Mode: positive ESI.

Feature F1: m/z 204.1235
59.075 / 4
76.076 / 7 (C3H10NO+)
82.065 / 4
84.082 / 4
85.029 / 100 (C4H5O2+)
86.032 / 4
90.055 / 12 (C3H8NO2+)
114.066 / 4
128.068 / 4
129.077 / 4
132.076 / 62
132.102 / 17 (C6H14NO2+)
144.102 / 18 (C7H14NO2+)
145.049 / 5 (C6H9O4+)
204.122 / 10 (C9H18NO4+ (precursor))
Annotation: The ion is C9H18NO4+. A better scan would help confirm this. Retention 0.3 min.
Possible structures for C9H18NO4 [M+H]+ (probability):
  Acetylcarnitine, CC(=O)OC(CC(=O)O)C[N+](C)(C)C, p=30%
  none of these, p=70%

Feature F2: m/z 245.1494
70.052 / 5
70.065 / 7 (C4H8N+)
84.081 / 7 (C5H10N+)
85.028 / 7 (C4H5O2+)
98.063 / 5
100.074 / 16
114.055 / 17 (C5H8NO2+)
140.071 / 13 (C7H10NO2+)
180.102 / 34 (C10H14NO2+)
200.131 / 10
245.149 / 100 (C11H21N2O4+ (precursor))
Annotation: Tentative composition C11H21N2O4+. Retention 0.4 min.

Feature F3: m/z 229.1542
70.064 / 10 (C4H8N+)
108.068 / 6
114.053 / 8
114.091 / 8 (C6H12NO+)
121.075 / 15
131.059 / 8 (C8H7N2+)
136.064 / 10
137.068 / 8
142.086 / 100 (C7H12NO2+)
143.090 / 7
149.071 / 11 (C8H9N2O+)
150.078 / 19 (C8H10N2O+•)
151.086 / 18 (C8H11N2O+)
163.086 / 21 (C9H11N2O+)
166.073 / 8
169.097 / 8 (C8H13N2O2+)
193.097 / 15
229.155 / 81 (C11H21N2O3+ (precursor))
Annotation: C11H21N2O3+; most likely C11H20N2O3 as [M+H]+. No structure assigned. A better scan would help confirm this. Retention 0.4 min.

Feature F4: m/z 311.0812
92.049 / 16 (C6H6N+)
108.044 / 30 (C6H6NO+)
109.046 / 2
110.059 / 2
127.050 / 3
141.053 / 3
154.061 / 9 (C6H8N3O2+)
155.067 / 8
156.011 / 41 (C6H6NO2S+)
156.077 / 100 (C6H10N3O2+)
157.015 / 3
157.080 / 7
158.009 / 3
173.059 / 6
218.023 / 11 (C6H8N3O4S+)
230.079 / 4
245.103 / 12 (C12H13N4O2+)
311.080 / 24 (C12H15N4O4S+ (precursor))
Annotation: Likely Sulfadimethoxine, COc1cc(NS(=O)(=O)c2ccc(N)cc2)nc(OC)n1 (C12H14N4O4S, [M+H]+). Retention 4.3 min.
Possible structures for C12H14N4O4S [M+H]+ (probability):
  Sulfadimethoxine, COc1cc(NS(=O)(=O)c2ccc(N)cc2)nc(OC)n1, p=79%
  sulphamoprine, COc1cc(OC)nc(NS(=O)(=O)c2ccc(N)cc2)n1, p=9%
  Sulfadoxine, COc1ncnc(NS(=O)(=O)c2ccc(N)cc2)c1OC, p=5%
  none of these, p=7%

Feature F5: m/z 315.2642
155.143 / 13 (C10H19O+)
212.201 / 100 (C13H26NO+)
213.205 / 14
Annotation: Tentatively 2-[3-(decanoylamino)propyl-dimethylazaniumyl]acetate, CCCCCCCCCC(=O)NCCC[N+](C)(C)CC(=O)[O-] (C17H34N2O3, [M+H]+). Retention 5.0 min.
Possible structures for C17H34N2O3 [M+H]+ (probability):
  2-[3-(decanoylamino)propyl-dimethylazaniumyl]acetate, CCCCCCCCCC(=O)NCCC[N+](C)(C)CC(=O)[O-], p=54%
  none of these, p=46%

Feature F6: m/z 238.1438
91.055 / 2
109.065 / 9 (C7H9O+)
119.086 / 5 (C9H11+)
121.088 / 4
136.111 / 27 (C9H14N+)
137.096 / 5 (C9H13O+)
137.115 / 3
148.075 / 12 (C9H10NO+)
149.081 / 3
150.128 / 5 (C10H16N+)
178.123 / 100 (C11H16NO+)
179.124 / 10
238.146 / 9 (C13H20NO3+ (precursor))
Annotation: C13H20NO3+; most likely C13H19NO3 as [M+H]+. No structure assigned. Retention 5.4 min.

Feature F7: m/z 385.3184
70.066 / 5 (C4H8N+)
95.086 / 6
112.087 / 19 (C5H10N3+)
115.086 / 5 (C5H11N2O+)
144.101 / 29 (C7H14NO2+)
158.093 / 19 (C6H12N3O2+)
159.091 / 5 (C10H11N2+)
169.095 / 5
186.123 / 94 (C8H16N3O2+)
187.125 / 8
200.200 / 11 (C12H26NO+)
294.252 / 5
325.288 / 6
326.271 / 33
327.271 / 5
368.292 / 37
369.298 / 7
385.319 / 100 (C20H41N4O3+ (precursor))
Annotation: [M+H]+ of C20H40N4O3; probably Ethyl lauroyl arginate, CCCCCCCCCCCC(=O)NC(CCCN=C(N)N)C(=O)OCC or a near isomer. Retention 6.2 min.
Possible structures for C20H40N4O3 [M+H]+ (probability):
  Ethyl lauroyl arginate, CCCCCCCCCCCC(=O)NC(CCCN=C(N)N)C(=O)OCC, p=79%
  none of these, p=21%

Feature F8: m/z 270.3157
156.176 / 4
158.190 / 32 (C10H24N+)
159.194 / 4
270.316 / 100 (C18H40N+ (precursor))
Annotation: Likely Dimethyldioctylammonium, CCCCCCCC[N+](C)(C)CCCCCCCC (C18H40N, [M]+). Retention 6.7 min.
Possible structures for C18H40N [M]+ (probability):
  Dimethyldioctylammonium, CCCCCCCC[N+](C)(C)CCCCCCCC, p=83%
  none of these, p=17%

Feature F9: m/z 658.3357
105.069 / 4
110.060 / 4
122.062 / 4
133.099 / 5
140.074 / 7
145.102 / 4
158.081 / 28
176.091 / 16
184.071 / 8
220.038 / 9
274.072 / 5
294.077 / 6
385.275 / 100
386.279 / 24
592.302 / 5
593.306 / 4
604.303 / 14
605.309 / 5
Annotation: Precursor loses 3 H2O to 604.303. By mass alone: 158.081 C7H12NO3+. Formula: undetermined. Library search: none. Retention 6.7 min.

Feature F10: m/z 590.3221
86.096 / 4 (C5H12N+)
104.107 / 39 (C5H14NO+)
146.981 / 20 (C2H5NaO4P+)
184.073 / 14
240.099 / 4
367.194 / 9
385.274 / 3
407.258 / 5 (C27H35O3+)
487.218 / 4
503.187 / 5
504.192 / 3
505.205 / 9
531.248 / 100 (C27H41NaO7P+)
532.251 / 30
533.257 / 6
550.331 / 6
587.307 / 5
590.322 / 14
Annotation: A weak lead: LPC 22:6, C30H50NO7P, [M+Na]+. Retention 6.9 min.

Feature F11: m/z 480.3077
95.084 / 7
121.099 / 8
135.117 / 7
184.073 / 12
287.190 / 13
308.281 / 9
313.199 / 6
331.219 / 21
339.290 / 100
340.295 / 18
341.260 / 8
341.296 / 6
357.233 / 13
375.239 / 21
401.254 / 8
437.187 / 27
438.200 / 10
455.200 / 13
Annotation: The ion is C23H47NO7P+. Retention 7.1 min.

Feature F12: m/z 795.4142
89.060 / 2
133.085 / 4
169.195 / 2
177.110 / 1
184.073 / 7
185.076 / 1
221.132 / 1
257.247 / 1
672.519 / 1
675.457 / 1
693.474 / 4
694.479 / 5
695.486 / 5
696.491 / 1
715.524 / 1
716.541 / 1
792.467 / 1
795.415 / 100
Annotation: By mass alone: 169.195 C12H25+, 89.060 C4H9O2+. Formula: undetermined. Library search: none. Retention 7.4 min.

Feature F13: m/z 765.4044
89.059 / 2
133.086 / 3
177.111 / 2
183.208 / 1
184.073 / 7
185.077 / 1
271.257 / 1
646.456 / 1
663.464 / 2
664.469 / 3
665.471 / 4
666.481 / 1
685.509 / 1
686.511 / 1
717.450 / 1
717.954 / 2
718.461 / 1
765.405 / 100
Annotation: By mass alone: 133.086 C6H13O3+, 89.059 C4H9O2+. Formula: undetermined. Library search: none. Retention 7.7 min.

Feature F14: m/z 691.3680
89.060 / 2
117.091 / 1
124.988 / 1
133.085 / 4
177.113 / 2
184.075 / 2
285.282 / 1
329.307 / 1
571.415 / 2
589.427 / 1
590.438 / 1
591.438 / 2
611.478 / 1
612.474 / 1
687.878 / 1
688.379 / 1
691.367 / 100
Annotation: By mass alone: 117.091 C6H13O2+, 89.060 C4H9O2+. Formula: undetermined. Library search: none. Retention 8.1 min.

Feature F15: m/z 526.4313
85.101 / 24 (C6H13+)
89.060 / 32
133.086 / 100
177.111 / 34
183.211 / 21 (C13H27+)
271.259 / 15
327.199 / 21 (C14H31O8+)
509.403 / 15 (C27H57O8+)
523.259 / 20
523.595 / 18
524.395 / 45
Annotation: Tentative composition C27H60NO8+. Retention 8.2 min.

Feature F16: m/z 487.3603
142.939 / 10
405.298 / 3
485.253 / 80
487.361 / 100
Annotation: Tentative composition C25H52NaO7+. Another ion of the same compound would help confirm this. Retention 8.3 min.

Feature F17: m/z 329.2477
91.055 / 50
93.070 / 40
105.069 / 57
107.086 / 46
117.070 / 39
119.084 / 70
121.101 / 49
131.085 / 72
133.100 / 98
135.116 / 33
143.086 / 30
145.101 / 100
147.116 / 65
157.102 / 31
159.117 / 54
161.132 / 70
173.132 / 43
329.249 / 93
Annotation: Ranked ion formulas (unconfirmed): C22H33O2+, score 0.91. Assuming C22H33O2+: assigned ions: 173.132 C13H17+, 161.132 C12H17+, 159.117 C12H15+, 157.102 C12H13+, 147.116 C11H15+, 145.101 C11H13+, 143.086 C11H11+, 135.116 C10H15+, 133.100 C10H13+, 131.085 C10H11+, 121.101 C9H13+, 119.084 C9H11+, 117.070 C9H9+, 107.086 C8H11+, 105.069 C8H9+, 93.070 C7H9+, 91.055 C7H7+. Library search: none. Retention 8.4 min.

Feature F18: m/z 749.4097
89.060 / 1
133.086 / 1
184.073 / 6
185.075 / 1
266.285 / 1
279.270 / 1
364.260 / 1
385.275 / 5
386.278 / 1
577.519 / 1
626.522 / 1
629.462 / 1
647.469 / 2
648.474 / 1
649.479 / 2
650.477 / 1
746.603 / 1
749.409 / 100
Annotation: By mass alone: 133.086 C6H13O3+, 89.060 C4H9O2+. Formula: undetermined. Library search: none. Retention 8.5 min.

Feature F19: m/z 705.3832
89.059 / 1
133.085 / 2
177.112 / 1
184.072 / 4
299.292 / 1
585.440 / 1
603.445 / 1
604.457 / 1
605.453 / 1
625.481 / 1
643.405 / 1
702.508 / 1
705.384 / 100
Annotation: By mass alone: 133.085 C6H13O3+, 89.059 C4H9O2+. Formula: undetermined. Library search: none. Retention 8.5 min.

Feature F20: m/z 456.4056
85.029 / 45 (C4H5O2+)
86.034 / 3
144.100 / 7
145.109 / 2
184.076 / 4
310.308 / 20
397.335 / 13
398.333 / 4
456.405 / 100 (C27H54NO4+ (precursor))
Annotation: The ion is C27H54NO4+. A better scan would help confirm this. Retention 8.7 min.

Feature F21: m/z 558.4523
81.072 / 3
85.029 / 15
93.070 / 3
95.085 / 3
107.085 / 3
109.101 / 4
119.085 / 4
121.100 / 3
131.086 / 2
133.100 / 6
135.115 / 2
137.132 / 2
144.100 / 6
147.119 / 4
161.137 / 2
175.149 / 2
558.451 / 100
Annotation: By mass alone: 137.132 C10H17+, 131.086 C10H11+, 119.085 C9H11+, 109.101 C8H13+, 107.085 C8H11+, 93.070 C7H9+, 85.029 C4H5O2+. Formula: undetermined. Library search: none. Retention 8.9 min.

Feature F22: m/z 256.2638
70.066 / 6 (C4H8N+)
83.083 / 5
84.081 / 8 (C5H10N+)
238.252 / 19 (C16H32N+)
256.263 / 100 (C16H34NO+ (precursor))
Annotation: C16H34NO+; most likely C16H33NO as [M+H]+. No structure assigned. Retention 9.2 min.

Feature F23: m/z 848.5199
86.097 / 5
146.982 / 45 (C2H5NaO4P+)
184.073 / 44
185.076 / 2
359.259 / 5 (C23H35O3+)
487.223 / 6
524.314 / 3
643.472 / 10 (C43H63O4+)
644.474 / 4
665.454 / 100
666.458 / 46
667.462 / 11
789.446 / 58 (C45H67NaO8P+)
790.450 / 30 (C45H68NaO8P+•)
791.453 / 9
830.568 / 3
848.520 / 87 (C48H76NNaO8P+ (precursor))
Annotation: Likely the lipid PC 40:10 (C48H76NO8P, [M+Na]+). Retention 9.7 min.

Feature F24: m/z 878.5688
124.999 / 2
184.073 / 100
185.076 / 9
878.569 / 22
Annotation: Tentative composition C52H81NO8P+. Retention 10.1 min.

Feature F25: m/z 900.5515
86.097 / 6 (C5H12N+)
146.981 / 38 (C2H5NaO4P+)
184.073 / 8
513.238 / 6
514.240 / 2
550.330 / 4
695.503 / 13 (C47H67O4+)
696.507 / 7 (C41H72NNaO4P+)
717.485 / 100
718.487 / 51
719.492 / 13
720.493 / 2
841.477 / 67 (C49H71NaO8P+)
842.481 / 38 (C49H72NaO8P+•)
843.484 / 8
900.551 / 95 (C52H80NNaO8P+ (precursor))
Annotation: Likely the lipid PC 44:12 (C52H80NO8P, [M+Na]+). Retention 10.2 min.

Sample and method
Source given for the study: food metagenome
MS platform: maXis
Material: rock fish
Data set: GFOP - subsets - Qemistree
Tags: food, global foodomics
